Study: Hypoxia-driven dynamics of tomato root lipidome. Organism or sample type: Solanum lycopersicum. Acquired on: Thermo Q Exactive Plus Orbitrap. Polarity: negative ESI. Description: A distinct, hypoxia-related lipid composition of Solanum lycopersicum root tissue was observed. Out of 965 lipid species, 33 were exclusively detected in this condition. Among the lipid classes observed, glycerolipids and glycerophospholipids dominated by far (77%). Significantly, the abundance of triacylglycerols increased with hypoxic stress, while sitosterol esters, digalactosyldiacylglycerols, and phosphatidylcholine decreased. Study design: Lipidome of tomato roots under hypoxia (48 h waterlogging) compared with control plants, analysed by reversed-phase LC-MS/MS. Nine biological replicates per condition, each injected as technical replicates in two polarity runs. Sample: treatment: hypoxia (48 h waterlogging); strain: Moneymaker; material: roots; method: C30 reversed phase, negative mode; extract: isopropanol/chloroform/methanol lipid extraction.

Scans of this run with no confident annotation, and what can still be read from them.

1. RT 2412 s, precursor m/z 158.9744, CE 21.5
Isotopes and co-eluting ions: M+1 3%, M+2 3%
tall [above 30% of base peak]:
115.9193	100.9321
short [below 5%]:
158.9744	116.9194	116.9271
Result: Reads as inorganic or metal-containing ion.

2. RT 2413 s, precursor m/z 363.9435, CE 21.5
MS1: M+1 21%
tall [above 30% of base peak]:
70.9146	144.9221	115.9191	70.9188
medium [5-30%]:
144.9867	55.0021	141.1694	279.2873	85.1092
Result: Reads as inorganic or metal-containing ion. A better scan would help confirm this.

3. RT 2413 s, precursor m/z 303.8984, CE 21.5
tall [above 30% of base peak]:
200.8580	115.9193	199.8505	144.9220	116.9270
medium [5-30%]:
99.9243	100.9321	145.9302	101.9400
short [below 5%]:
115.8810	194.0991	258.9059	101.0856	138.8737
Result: Reads as inorganic or metal-containing ion.
